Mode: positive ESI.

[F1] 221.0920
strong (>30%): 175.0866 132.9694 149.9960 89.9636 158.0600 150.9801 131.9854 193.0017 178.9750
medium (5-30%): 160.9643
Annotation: Ion C11H13N2O3+, likely [M+H]+ of C11H12N2O3; structure open. Some main peaks are unassigned, so the spectrum may be mixed. Retention 56 s.

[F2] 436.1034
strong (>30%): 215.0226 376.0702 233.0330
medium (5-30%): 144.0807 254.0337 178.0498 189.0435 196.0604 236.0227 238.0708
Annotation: Small ions: 144.0807 C10H10N+. Retention 75 s.

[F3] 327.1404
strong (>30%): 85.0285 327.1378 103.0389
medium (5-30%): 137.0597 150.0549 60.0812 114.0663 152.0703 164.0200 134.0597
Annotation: Ion formula probably C14H24NaO7+. This spectrum alone may not be enough to confirm it. (p = 0.69). Retention 81 s.
Peaks:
- 85.0285 = C4H5O2+
- 103.0389 = C4H7O3+
- 137.0597 = C8H9O2+ (loss of C6H15NaO5)
- 327.1378 = C14H24NaO7+ precursor

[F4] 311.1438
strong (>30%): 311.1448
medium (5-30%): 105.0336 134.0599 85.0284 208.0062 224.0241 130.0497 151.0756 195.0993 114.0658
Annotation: Formula candidates: C11H23N2O8+ (66% of fragment height). Small ions: 130.0497 C5H8NO3+, 114.0658 C4H8N3O+, 85.0284 C4H5O2+. Retention 84 s.

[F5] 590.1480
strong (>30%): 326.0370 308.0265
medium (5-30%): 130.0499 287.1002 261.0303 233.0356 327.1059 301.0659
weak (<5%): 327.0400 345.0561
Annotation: Formula candidates: C22H28N3O16+ (97% of fragment height). Small ions: 130.0499 C5H8NO3+. Retention 92 s.

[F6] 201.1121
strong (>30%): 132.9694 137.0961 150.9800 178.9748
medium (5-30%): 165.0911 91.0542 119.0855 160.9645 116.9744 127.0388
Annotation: Ion C10H17O4+, likely [M+H]+ of C10H16O4; structure open. Some main peaks are unassigned, so the spectrum may be mixed. Retention 96 s.

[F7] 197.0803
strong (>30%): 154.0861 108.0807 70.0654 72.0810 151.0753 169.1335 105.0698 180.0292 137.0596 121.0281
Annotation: Precursor loses CH2O2 to 151.0753, C2H4O2 to 137.0596. Small ions: 105.0698 C8H9+. Retention 99 s.

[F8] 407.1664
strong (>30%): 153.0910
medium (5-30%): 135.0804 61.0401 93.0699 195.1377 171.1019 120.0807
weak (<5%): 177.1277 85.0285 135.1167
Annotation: Formula candidates: C16H27N2O10+ (94% of fragment height). Small ions: 171.1019 C9H15O3+, 135.0804 C9H11O+, 120.0807 C8H10N+, 93.0699 C7H9+. Retention 102 s.

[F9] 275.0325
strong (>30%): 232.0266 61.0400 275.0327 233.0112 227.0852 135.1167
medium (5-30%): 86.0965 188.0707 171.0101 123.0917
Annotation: Formula candidates: C9H11N2O6S+ (60% of fragment height). Precursor loses HNCO to 232.0266. Small ions: 123.0917 C7H11N2+. Retention 103 s.

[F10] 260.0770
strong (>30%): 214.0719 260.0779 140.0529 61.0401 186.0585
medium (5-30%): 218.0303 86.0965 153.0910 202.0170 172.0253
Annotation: Precursor loses C3H6 to 218.0303, CH2O2 to 214.0719. Small ions: 86.0965 C5H12N+. Commonly read as 86.0965 (leucine or isoleucine immonium), though other structures fit. Retention 114 s.

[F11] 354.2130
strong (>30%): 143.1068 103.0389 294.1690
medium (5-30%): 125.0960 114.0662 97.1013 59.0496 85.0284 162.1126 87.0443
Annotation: Formula candidates: C16H28N5O4+ (89% of fragment height). Small ions: 162.1126 C7H16NO3+, 143.1068 C8H15O2+, 114.0662 C4H8N3O+, 103.0389 C4H7O3+, 97.1013 C7H13+, 87.0443 C4H7O2+, 85.0284 C4H5O2+, 59.0496 C3H7O+. Retention 129 s.

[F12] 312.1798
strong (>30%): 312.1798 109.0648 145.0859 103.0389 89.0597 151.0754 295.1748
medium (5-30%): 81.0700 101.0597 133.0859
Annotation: Ion formula probably C16H26NO5+. (p = 0.61). Retention 134 s.
Peaks:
- 81.0700 = C6H9+
- 89.0597 = C4H9O2+
- 101.0597 = C5H9O2+
- 103.0389 = C4H7O3+
- 109.0648 = C7H9O+
- 133.0859 = C6H13O3+ (loss of C10H13NO2)
- 145.0859 = C7H13O3+ (loss of C9H13NO2)
- 151.0754 = C9H11O2+ (loss of C7H15NO3)
- 312.1798 = C16H26NO5+ precursor

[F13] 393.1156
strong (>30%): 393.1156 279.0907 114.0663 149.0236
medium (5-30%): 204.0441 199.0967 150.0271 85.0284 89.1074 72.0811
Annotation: Small ions: 89.1074 C4H13N2+, 85.0284 C4H5O2+, 72.0811 C4H10N+. Retention 137 s.

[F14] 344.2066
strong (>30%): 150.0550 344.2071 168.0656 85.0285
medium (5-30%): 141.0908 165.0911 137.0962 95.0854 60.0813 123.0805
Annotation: Tentatively the lipid CAR 10:2;O2 (C17H29NO6, [M+H]+). (p = 0.72). Retention 139 s.
Peaks:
- 60.0813 = C3H10N+
- 85.0285 = C4H5O2+
- 95.0854 = C7H11+
- 123.0805 = C8H11O+
- 137.0962 = C9H13O+
- 141.0908 = C8H13O2+
- 150.0550 = C8H8NO2+ (loss of C9H22O4)
- 165.0911 = C10H13O2+ (loss of C7H17NO4)
- 168.0656 = C8H10NO3+ (loss of C9H20O3)
- 344.2071 = C17H30NO6+ precursor

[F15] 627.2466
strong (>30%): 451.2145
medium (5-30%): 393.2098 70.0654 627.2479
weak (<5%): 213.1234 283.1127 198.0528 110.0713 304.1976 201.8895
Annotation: Precursor loses C6H8O6 to 451.2145. Small ions: 70.0654 C4H8N+. Retention 154 s.

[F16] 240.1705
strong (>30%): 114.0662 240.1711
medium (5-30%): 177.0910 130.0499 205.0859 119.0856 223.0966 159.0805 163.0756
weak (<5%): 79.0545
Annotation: Ion formula probably C12H22N3O2+. This ion alone may not settle the call. (p = 0.88). Retention 155 s.
Peaks:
- 79.0545 = C6H7+ (loss of C6H15N3O2)
- 114.0662 = C4H8N3O+ (loss of C8H14O)
- 119.0856 = C9H11+ (loss of C3H11N3O2)
- 240.1711 = C12H22N3O2+ precursor

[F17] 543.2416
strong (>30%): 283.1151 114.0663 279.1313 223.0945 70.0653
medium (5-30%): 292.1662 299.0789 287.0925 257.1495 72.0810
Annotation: Small ions: 72.0810 C4H10N+, 70.0653 C4H8N+. Commonly read as 70.0653 (proline immonium), though other structures fit. Retention 157 s.

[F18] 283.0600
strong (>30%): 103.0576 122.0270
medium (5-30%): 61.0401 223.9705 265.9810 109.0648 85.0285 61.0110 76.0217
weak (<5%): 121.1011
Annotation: [M+H]+ of C9H18N2O2S3; a weak lead is CSCCCCNC(=S)SCC(N)C(=O)O or something close to it. (p = 0.52). Retention 165 s.
Candidates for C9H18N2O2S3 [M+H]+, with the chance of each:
- 44% CSCCCCNC(=S)SCC(N)C(=O)O
- 56% not listed
Peaks:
- 61.0110 = C2H5S+
- 76.0217 = C2H6NS+
- 85.0285 = C4H5O2+ (loss of C5H14N2S3)
- 103.0576 = C5H11S+ (loss of C4H8N2O2S2)
- 109.0648 = C7H9O+ (loss of C2H10N2OS3)
- 121.1011 = C9H13+ (loss of H6N2O2S3)
- 122.0270 = C3H8NO2S+ (loss of C6H11NS2)

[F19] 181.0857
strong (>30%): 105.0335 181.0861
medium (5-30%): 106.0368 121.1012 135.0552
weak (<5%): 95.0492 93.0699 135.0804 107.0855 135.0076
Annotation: Ion C10H13O3+, likely [M+H]+ of C10H12O3; structure open. (p = 0.84). Retention 171 s.
Peaks:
- 93.0699 = C7H9+ (loss of C3H4O3)
- 95.0492 = C6H7O+ (loss of C4H6O2)
- 105.0335 = C7H5O+ (loss of C3H8O2)
- 181.0861 = C10H13O3+ precursor

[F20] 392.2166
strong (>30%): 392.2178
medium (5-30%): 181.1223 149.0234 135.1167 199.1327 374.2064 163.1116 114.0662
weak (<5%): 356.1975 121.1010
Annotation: Formula candidates: C20H30N3O5+ (100% of fragment height). Top candidate: [M+H]+ of C20H29N3O5. Under C20H30N3O5+: fragment formulas: 374.2064 C20H28N3O4+, 356.1975 C20H26N3O3+, 199.1327 C11H19O3+, 181.1223 C11H17O2+, 163.1116 C11H15O+, 149.0234 C8H5O3+, 135.1167 C10H15+, 121.1010 C9H13+, 114.0662 C4H8N3O+. Precursor loses H2O to 374.2064. Retention 188 s.

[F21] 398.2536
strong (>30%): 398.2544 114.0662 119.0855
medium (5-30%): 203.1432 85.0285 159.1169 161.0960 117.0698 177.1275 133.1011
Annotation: Ion C21H36NO6+, likely [M+H]+ of C21H35NO6; structure open. (p = 0.84). Retention 208 s.
Peaks:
- 85.0285 = C4H5O2+
- 117.0698 = C9H9+
- 119.0855 = C9H11+
- 133.1011 = C10H13+
- 159.1169 = C12H15+
- 161.0960 = C11H13O+
- 177.1275 = C12H17O+
- 203.1432 = C14H19O+ (loss of C7H17NO5)
- 398.2544 = C21H36NO6+ precursor

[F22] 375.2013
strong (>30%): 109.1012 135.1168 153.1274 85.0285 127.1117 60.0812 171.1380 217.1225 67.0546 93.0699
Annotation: Ion formula probably C18H31O8+. (p = 0.86). Retention 211 s.
Peaks:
- 67.0546 = C5H7+
- 85.0285 = C4H5O2+
- 93.0699 = C7H9+
- 109.1012 = C8H13+
- 127.1117 = C8H15O+
- 135.1168 = C10H15+
- 153.1274 = C10H17O+
- 171.1380 = C10H19O2+

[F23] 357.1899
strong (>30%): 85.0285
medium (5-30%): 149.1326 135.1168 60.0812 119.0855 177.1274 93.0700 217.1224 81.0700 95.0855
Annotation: Ion formula probably C18H29O7+. (p = 0.59). Retention 213 s.
Candidates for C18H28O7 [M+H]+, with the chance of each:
- 31% C=CC1(C)CCCC(C)=C1CC(=O)OC1OC(CO)C(O)C(O)C1O
- 6% CC12CC=CC3C1CC(O)C2(C)C3OC1OC(CO)C(O)C(O)C1O
- 63% not listed
Peaks:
- 81.0700 = C6H9+
- 85.0285 = C4H5O2+
- 93.0700 = C7H9+
- 95.0855 = C7H11+
- 119.0855 = C9H11+
- 135.1168 = C10H15+
- 149.1326 = C11H17+
- 177.1274 = C12H17O+ (loss of C6H12O6)

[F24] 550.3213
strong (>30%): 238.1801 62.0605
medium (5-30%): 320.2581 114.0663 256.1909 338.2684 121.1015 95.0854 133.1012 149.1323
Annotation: Ion C26H48NO11+, likely [M+H]+ of C26H47NO11; structure open. (p = 0.90). Retention 226 s.
Peaks:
- 62.0605 = C2H8NO+
- 95.0854 = C7H11+
- 121.1015 = C9H13+
- 133.1012 = C10H13+
- 149.1323 = C11H17+
- 238.1801 = C14H24NO2+
- 256.1909 = C14H26NO3+
- 320.2581 = C20H34NO2+
- 338.2684 = C20H36NO3+

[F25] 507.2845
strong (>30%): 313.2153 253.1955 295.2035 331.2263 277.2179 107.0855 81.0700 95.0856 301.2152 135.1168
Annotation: Formula candidates: C22H43N4O7S+ (100% of fragment height). Small ions: 135.1168 C10H15+, 107.0855 C8H11+, 95.0856 C7H11+, 81.0700 C6H9+. Retention 227 s.

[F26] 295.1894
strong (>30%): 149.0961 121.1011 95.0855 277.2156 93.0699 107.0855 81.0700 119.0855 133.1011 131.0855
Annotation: Ion formula C17H27O4+; adduct and structure open. A better scan would help confirm this. (p = 0.92). Retention 235 s.
Peaks:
- 81.0700 = C6H9+
- 93.0699 = C7H9+
- 95.0855 = C7H11+
- 107.0855 = C8H11+ (loss of C9H16O4)
- 119.0855 = C9H11+ (loss of C8H16O4)
- 121.1011 = C9H13+ (loss of C8H14O4)
- 131.0855 = C10H11+ (loss of C7H16O4)
- 133.1011 = C10H13+ (loss of C7H14O4)
- 149.0961 = C10H13O+ (loss of C7H14O3)

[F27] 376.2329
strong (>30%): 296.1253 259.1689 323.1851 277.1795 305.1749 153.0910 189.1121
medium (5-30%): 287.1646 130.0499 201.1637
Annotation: Ion formula C18H34NO7+; adduct and structure open. A better scan would help confirm this. (p = 0.92). Retention 237 s.
Peaks:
- 153.0910 = C9H13O2+
- 189.1121 = C9H17O4+ (loss of C9H17NO3)
- 201.1637 = C15H21+ (loss of C3H13NO7)
- 259.1689 = C17H23O2+ (loss of CH11NO5)
- 277.1795 = C17H25O3+ (loss of CH9NO4)
- 287.1646 = C18H23O3+ (loss of H11NO4)
- 305.1749 = C18H25O4+ (loss of H9NO3)
- 323.1851 = C18H27O5+ (loss of 2 H2O + NH3)

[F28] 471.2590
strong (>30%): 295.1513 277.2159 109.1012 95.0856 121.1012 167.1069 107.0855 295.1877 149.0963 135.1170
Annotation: Formula candidates: C25H35N4O5+ (100% of fragment height). Small ions: 149.0963 C10H13O+, 135.1170 C10H15+, 121.1012 C9H13+, 109.1012 C8H13+, 107.0855 C8H11+, 95.0856 C7H11+. Retention 237 s.

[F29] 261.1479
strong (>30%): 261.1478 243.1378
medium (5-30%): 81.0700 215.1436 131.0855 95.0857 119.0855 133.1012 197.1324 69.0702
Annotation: Precursor loses H2O to 243.1378, CH2O2 to 215.1436, CH2O2 + H2O to 197.1324. Small ions: 133.1012 C10H13+, 131.0855 C10H11+, 119.0855 C9H11+, 95.0857 C7H11+, 81.0700 C6H9+, 69.0702 C5H9+. Retention 245 s.

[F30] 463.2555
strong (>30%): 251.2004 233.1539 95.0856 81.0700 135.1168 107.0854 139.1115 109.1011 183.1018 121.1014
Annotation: Ion formula probably C22H39O10+. (p = 0.63). Retention 256 s.
Peaks:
- 81.0700 = C6H9+
- 95.0856 = C7H11+
- 107.0854 = C8H11+
- 109.1011 = C8H13+
- 121.1014 = C9H13+
- 135.1168 = C10H15+
- 139.1115 = C9H15O+
- 183.1018 = C10H15O3+
- 233.1539 = C15H21O2+
- 251.2004 = C16H27O2+

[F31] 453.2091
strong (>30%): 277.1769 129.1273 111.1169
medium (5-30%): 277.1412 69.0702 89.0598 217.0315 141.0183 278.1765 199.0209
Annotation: Ion formula probably C21H34NaO9+. (p = 0.59). Retention 260 s.
Peaks:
- 69.0702 = C5H9+
- 89.0598 = C4H9O2+
- 111.1169 = C8H15+
- 129.1273 = C8H17O+
- 141.0183 = C6H5O4+
- 199.0209 = C6H8NaO6+
- 217.0315 = C6H10NaO7+
- 277.1412 = C14H22NaO4+ (loss of C7H12O5)
- 277.1769 = C15H26NaO3+ (loss of C6H8O6)

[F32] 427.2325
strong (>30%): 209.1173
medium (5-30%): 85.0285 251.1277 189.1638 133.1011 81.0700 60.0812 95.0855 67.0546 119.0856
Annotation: Ion formula probably C22H35O8+. A better scan would help confirm this. (p = 0.69). Retention 271 s.
Peaks:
- 67.0546 = C5H7+
- 81.0700 = C6H9+
- 85.0285 = C4H5O2+
- 95.0855 = C7H11+
- 119.0856 = C9H11+
- 133.1011 = C10H13+
- 189.1638 = C14H21+
- 209.1173 = C12H17O3+
- 251.1277 = C14H19O4+ (loss of C8H16O4)

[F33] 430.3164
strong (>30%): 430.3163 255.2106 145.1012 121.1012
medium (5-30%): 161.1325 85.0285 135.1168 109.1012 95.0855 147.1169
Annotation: Ion formula probably C23H44NO6+. (p = 0.74). Retention 275 s.
Peaks:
- 85.0285 = C4H5O2+
- 95.0855 = C7H11+
- 109.1012 = C8H13+
- 121.1012 = C9H13+
- 135.1168 = C10H15+
- 145.1012 = C11H13+
- 147.1169 = C11H15+
- 161.1325 = C12H17+
- 430.3163 = C23H44NO6+ precursor

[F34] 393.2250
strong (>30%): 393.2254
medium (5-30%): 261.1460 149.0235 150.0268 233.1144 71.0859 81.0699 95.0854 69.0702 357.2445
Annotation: Ion formula probably C20H34NaO6+. (p = 0.57). Retention 281 s.
Peaks:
- 69.0702 = C5H9+
- 71.0859 = C5H11+
- 81.0699 = C6H9+
- 95.0854 = C7H11+
- 149.0235 = C8H5O3+
- 233.1144 = C12H18NaO3+ (loss of C8H16O3)
- 261.1460 = C14H22NaO3+ (loss of C6H12O3)
- 393.2254 = C20H34NaO6+ precursor

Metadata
Species: Homo sapiens
Acquired on: Q Exactive
Study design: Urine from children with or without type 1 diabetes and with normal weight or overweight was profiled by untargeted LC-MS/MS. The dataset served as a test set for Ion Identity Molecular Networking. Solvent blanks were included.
Method: C18 RP-UHPLC, positive mode, Q Exactive
Material: urine
Title: IIN - Seed Urine Data
